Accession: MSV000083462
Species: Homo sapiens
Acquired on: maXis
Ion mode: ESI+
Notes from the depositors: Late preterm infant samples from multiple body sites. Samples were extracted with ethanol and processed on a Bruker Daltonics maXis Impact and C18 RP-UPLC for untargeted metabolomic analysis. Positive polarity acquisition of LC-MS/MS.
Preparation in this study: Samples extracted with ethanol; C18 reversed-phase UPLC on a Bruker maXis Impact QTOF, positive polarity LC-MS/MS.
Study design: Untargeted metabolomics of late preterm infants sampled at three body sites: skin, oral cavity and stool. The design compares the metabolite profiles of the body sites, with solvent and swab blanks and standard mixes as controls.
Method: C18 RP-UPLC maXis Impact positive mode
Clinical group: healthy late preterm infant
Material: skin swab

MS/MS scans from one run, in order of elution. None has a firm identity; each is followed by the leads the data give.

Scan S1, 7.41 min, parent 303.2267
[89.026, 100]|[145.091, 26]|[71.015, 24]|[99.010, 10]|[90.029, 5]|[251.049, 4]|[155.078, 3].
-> By mass alone: 71.015 C3H3O2+. Formula candidates: C15H31N2O4+ (73% of fragment height).

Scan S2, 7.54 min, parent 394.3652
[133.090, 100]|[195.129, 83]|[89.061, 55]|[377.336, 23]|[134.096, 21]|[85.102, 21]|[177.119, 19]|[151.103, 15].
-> Precursor loses NH3 to 377.336. By mass alone: 89.061 C4H9O2+, 85.102 C6H13+.

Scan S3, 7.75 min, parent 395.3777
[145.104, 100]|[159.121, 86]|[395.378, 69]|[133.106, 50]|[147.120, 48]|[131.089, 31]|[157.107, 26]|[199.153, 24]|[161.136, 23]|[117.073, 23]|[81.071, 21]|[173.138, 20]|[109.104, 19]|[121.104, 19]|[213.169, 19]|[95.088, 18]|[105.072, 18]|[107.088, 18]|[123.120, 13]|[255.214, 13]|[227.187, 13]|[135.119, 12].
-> By mass alone: 81.071 C6H9+.

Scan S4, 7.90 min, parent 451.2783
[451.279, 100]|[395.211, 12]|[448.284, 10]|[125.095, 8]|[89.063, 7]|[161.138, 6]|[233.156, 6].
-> Best ion formula, uncertain: C27H40NaO4+. This ion alone may not settle the call.

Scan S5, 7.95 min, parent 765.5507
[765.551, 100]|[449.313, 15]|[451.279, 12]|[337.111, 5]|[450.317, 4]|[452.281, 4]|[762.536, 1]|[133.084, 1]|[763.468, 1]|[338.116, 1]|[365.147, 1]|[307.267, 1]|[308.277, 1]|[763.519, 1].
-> Best ion formula, uncertain: C42H79NaO8P+. This ion alone may not settle the call.

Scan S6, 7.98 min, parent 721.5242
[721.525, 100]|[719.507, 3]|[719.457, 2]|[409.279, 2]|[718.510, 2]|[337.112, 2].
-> Best ion formula, uncertain: C40H74NaO9+. This ion alone may not settle the call.

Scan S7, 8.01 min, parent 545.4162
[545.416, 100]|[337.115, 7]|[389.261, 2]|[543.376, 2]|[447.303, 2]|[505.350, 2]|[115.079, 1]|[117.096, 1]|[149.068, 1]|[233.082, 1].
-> Best ion formula, uncertain: C32H58NaO5+. This ion alone may not settle the call.

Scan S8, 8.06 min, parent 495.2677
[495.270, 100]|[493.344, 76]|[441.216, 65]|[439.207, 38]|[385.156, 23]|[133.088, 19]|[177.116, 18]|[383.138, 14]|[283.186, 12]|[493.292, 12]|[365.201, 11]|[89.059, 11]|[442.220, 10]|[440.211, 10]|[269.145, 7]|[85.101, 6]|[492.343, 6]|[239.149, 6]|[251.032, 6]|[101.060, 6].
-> Precursor loses C4H8 to 439.207. Likely formula C30H39O4P ([M+H]+, ion C30H40O4P+). A better scan would help confirm this.
Possible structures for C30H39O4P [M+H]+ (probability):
tris(4-tert-butylphenyl) phosphate, CC(C)(C)c1ccc(OP(=O)(Oc2ccc(C(C)(C)C)cc2)Oc2ccc(C(C)(C)C)cc2)cc1: 0.33
tris[4-(2-methylpropyl)phenyl] phosphate, CC(C)Cc1ccc(OP(=O)(Oc2ccc(CC(C)C)cc2)Oc2ccc(CC(C)C)cc2)cc1: 0.10
something else: 0.57

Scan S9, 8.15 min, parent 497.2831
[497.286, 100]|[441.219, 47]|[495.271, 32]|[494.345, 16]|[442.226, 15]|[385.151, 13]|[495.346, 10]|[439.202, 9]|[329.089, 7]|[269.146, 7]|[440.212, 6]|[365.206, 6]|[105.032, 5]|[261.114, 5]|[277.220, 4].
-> Precursor loses C4H8 to 441.219. [M+Na]+ of C28H43O4P; best candidate, uncertain: bis(2,4-ditert-butylphenyl) hydrogen phosphate, CC(C)(C)c1ccc(OP(=O)(O)Oc2ccc(C(C)(C)C)cc2C(C)(C)C)c(C(C)(C)C)c1. Class: Organic phosphoric acids and derivatives. This ion alone may not settle the call.

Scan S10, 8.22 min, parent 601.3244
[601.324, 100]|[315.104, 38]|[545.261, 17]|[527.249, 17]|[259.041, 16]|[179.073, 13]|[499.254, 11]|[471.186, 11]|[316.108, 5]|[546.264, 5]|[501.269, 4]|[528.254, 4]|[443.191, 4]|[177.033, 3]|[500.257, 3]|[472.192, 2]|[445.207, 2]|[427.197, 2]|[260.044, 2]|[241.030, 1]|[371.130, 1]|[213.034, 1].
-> Precursor loses C4H8 to 545.261. Formula candidates: C30H49O12+ (98% of fragment height).

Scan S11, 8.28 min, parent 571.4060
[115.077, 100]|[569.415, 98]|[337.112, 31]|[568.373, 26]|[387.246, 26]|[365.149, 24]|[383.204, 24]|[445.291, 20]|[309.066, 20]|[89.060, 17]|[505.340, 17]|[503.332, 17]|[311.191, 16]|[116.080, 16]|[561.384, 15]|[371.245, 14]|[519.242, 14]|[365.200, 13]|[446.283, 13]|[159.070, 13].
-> By mass alone: 115.077 C6H11O2+, 89.060 C4H9O2+.

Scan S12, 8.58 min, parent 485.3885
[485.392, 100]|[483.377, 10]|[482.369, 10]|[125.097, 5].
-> Best ion formula, uncertain: C30H52NaO3+. What was isolated is the M+2 isotope of that ion.

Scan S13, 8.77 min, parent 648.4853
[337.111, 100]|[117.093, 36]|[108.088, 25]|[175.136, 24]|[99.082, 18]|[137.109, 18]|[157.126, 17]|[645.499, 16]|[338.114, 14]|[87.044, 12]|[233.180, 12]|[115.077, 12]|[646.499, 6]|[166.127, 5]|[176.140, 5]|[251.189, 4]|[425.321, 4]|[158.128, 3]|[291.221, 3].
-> By mass alone: 137.109 C8H13N2+, 115.077 C6H11O2+, 87.044 C4H7O2+.

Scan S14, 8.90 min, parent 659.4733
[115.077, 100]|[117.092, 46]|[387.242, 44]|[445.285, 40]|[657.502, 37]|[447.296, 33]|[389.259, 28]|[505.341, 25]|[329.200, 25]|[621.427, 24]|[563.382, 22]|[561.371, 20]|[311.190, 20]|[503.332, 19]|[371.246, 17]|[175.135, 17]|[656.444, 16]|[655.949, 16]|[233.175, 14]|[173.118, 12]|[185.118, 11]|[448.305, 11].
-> Best ion formula, uncertain: C34H68NaO10+. This ion alone may not settle the call.

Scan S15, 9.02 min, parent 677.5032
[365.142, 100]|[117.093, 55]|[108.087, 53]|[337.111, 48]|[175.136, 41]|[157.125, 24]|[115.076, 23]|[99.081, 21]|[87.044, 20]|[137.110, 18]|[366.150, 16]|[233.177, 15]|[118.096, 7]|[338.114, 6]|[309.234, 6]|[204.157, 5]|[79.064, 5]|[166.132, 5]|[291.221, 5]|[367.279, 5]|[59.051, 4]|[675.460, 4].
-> Best ion formula, uncertain: C37H70N2NaO7+. A better scan would help confirm this.
